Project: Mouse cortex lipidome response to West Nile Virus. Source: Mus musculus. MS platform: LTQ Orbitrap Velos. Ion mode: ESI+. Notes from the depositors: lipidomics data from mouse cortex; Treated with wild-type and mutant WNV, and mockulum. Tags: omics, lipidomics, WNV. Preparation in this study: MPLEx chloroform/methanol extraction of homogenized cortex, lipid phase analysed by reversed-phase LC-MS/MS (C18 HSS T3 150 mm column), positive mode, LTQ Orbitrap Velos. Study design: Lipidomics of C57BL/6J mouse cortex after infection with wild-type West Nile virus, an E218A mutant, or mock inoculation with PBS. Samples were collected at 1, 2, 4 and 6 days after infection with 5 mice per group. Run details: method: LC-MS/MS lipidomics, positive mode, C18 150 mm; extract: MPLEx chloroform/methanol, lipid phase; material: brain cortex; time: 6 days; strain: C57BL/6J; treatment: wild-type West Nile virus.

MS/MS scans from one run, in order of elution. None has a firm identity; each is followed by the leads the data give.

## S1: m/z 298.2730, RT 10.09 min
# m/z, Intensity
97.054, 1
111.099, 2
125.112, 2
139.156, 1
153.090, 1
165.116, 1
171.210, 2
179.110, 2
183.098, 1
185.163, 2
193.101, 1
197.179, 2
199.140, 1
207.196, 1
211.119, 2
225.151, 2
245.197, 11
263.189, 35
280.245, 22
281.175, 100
Best ion formula, uncertain: C18H36NO2+. Much of the strong signal is not assigned to this ion.

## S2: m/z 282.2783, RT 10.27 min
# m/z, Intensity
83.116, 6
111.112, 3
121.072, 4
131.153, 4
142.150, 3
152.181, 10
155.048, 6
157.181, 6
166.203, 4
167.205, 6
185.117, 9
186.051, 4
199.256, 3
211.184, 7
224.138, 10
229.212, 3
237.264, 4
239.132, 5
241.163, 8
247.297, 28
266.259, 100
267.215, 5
Best ion formula, uncertain: C18H36NO+.

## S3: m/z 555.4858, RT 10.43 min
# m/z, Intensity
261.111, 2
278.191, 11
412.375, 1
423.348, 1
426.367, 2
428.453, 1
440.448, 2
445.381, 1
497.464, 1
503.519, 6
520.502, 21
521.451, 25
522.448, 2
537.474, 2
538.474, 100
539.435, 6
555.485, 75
Best ion formula, uncertain: C36H63N2O2+. A better scan would help confirm this. Much of the strong signal is not assigned to this ion.

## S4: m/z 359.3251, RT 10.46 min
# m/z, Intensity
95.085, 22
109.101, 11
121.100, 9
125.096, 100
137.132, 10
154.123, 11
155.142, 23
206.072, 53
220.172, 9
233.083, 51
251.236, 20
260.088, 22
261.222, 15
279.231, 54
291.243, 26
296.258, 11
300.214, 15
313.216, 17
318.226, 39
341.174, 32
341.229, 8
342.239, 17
Low-mass fragments fit 154.123 C9H16NO+, 137.132 C10H17+, 121.100 C9H13+, 109.101 C8H13+, 95.085 C7H11+.

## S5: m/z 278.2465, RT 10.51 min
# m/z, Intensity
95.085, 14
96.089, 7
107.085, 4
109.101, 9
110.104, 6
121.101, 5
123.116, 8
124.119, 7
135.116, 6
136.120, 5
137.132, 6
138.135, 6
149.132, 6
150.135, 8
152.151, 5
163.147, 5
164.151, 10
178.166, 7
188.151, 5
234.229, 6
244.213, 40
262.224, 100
The ion is C18H32NO+. A better scan would help confirm this. Much of the strong signal is not assigned to this ion.

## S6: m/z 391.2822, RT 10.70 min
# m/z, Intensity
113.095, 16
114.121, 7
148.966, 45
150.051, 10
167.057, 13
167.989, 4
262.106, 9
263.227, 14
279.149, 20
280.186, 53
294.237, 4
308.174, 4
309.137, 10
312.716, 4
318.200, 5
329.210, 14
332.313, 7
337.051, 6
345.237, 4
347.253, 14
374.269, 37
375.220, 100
Best ion formula, uncertain: C24H39O4+. Much of the strong signal is not assigned to this ion.

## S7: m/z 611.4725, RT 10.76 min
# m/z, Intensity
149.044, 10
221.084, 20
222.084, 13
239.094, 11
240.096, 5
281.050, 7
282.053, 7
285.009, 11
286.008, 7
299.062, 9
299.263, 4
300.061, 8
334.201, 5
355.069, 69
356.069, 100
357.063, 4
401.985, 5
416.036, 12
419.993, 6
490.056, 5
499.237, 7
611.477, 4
Likely siloxane background ion.

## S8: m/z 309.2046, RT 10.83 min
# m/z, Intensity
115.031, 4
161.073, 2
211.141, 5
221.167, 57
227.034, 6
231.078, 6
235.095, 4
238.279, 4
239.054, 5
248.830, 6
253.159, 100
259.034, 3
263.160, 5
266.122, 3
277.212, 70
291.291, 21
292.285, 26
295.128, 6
The ion is C18H29O4+. A better scan would help confirm this. Much of the strong signal is not assigned to this ion.

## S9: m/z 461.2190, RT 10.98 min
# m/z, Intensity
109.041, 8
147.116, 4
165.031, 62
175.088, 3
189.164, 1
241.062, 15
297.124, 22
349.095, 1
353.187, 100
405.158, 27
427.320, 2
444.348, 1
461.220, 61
Losses from the precursor: C4H8 to 405.158. Tentative formulas, best first: C22H39O6P2+ (94% of fragment height).

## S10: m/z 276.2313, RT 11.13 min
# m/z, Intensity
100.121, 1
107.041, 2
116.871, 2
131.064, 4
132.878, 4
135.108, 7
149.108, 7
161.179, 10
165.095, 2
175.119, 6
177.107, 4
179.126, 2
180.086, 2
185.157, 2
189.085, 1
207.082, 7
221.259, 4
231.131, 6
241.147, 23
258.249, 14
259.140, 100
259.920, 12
The ion is C18H30NO+. A better scan would help confirm this. Much of the strong signal is not assigned to this ion.

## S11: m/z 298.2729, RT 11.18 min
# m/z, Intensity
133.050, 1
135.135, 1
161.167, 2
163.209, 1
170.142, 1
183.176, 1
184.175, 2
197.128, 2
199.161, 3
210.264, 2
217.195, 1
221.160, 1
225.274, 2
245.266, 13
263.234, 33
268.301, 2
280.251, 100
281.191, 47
Best ion formula, uncertain: C18H36NO2+. A better scan would help confirm this. Much of the strong signal is not assigned to this ion.

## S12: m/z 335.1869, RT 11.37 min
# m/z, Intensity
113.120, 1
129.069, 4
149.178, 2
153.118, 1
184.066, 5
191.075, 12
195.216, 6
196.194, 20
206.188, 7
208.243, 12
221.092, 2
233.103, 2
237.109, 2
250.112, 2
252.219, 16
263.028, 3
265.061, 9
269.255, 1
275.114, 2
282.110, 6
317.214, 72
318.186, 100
The ion is C19H28ClN2O+. A better scan would help confirm this.

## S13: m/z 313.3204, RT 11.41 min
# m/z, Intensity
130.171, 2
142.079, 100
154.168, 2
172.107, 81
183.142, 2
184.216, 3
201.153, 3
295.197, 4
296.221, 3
The ion is C19H41N2O+. A better scan would help confirm this.

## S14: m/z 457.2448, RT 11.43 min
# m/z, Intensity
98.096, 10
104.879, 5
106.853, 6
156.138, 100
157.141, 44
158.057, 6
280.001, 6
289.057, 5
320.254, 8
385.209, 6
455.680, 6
Low-mass fragments fit 156.138 C9H18NO+, 98.096 C6H12N+.

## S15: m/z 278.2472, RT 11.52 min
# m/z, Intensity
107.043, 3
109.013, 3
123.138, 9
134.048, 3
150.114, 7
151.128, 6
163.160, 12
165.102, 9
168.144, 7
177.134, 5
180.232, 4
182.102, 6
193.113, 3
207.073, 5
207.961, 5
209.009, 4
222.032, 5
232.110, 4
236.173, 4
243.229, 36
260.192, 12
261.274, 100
The ion is C18H32NO+. A better scan would help confirm this. Much of the strong signal is not assigned to this ion.

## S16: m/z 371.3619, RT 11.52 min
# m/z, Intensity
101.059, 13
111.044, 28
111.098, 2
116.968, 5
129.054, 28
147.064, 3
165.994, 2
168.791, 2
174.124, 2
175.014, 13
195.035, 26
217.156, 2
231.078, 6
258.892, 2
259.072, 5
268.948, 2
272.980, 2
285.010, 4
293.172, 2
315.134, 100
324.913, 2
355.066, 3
Low-mass fragments fit 111.044 C6H7O2+, 101.059 C5H9O2+.

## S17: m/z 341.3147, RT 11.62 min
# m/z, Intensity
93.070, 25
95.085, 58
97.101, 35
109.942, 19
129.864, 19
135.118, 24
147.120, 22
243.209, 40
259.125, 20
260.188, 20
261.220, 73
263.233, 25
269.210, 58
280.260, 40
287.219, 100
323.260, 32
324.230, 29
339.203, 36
Low-mass fragments fit 97.101 C7H13+, 95.085 C7H11+, 93.070 C7H9+.

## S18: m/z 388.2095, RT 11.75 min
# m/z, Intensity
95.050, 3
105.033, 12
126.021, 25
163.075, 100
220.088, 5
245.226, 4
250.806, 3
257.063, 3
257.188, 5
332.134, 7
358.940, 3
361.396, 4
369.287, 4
The ion is C22H30NO5+. A better scan would help confirm this.

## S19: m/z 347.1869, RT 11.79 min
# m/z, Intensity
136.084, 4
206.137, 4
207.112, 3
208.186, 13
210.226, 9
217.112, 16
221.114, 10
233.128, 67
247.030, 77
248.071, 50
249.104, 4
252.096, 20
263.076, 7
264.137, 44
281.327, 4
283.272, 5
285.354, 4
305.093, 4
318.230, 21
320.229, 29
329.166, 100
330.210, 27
The ion is C20H28ClN2O+. A better scan would help confirm this. Much of the strong signal is not assigned to this ion.

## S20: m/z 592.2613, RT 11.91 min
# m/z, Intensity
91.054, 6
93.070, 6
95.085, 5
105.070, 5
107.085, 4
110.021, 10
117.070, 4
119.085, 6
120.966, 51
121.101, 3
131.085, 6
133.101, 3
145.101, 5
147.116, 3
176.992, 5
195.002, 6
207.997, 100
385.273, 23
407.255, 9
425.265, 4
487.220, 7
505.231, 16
Probably LPS 22:6, C28H44NO9P, as [M+Na]+.

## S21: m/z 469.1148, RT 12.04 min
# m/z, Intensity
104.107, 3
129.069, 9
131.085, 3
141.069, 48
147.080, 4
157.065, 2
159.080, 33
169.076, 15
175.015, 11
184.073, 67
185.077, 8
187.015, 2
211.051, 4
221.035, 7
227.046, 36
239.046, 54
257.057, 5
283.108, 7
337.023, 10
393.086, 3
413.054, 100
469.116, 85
Losses from the precursor: C4H8 to 413.054. Low-mass fragments fit 141.069 C11H9+, 129.069 C10H9+.

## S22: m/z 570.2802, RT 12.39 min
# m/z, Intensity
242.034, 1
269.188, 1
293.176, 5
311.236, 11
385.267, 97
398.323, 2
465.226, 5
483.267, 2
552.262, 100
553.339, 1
Best ion formula, uncertain: C28H45NO9P+.
